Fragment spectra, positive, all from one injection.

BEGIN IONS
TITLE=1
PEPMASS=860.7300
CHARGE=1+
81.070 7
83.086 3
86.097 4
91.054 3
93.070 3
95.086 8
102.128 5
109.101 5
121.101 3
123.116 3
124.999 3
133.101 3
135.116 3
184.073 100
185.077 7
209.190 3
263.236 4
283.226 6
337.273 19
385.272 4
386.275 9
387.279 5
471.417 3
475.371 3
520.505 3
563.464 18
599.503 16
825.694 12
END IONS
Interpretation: Precursor loses H2O + NH3 to 825.694. Small ions: 109.101 C8H13+, 95.086 C7H11+, 81.070 C6H9+. tR 749 s. CE 25.

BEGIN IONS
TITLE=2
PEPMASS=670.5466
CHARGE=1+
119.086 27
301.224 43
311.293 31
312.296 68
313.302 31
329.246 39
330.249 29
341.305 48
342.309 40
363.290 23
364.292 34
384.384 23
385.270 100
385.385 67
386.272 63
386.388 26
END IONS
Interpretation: Ion formula probably C43H73O5+. The selected precursor is its M+1 isotope peak. tR 747 s. CE 25.

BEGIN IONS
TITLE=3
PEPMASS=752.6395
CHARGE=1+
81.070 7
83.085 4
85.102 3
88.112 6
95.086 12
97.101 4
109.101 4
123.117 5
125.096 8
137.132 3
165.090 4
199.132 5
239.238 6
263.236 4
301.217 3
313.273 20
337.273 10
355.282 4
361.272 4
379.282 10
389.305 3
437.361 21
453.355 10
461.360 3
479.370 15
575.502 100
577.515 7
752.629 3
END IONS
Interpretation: Small ions: 125.096 C8H13O+, 95.086 C7H11+, 88.112 C5H14N+, 81.070 C6H9+. tR 751 s. CE 25.

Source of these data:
Mass spectrometer: Thermo Q Exactive Plus Orbitrap
This injection: method: positive mode, reversed phase C18; run type: pooled QC; material: Liver; chromatography: Reversed phase; ACQUITY UPLC CSH C18 (100 x 2.1mm,1.7um)
Title: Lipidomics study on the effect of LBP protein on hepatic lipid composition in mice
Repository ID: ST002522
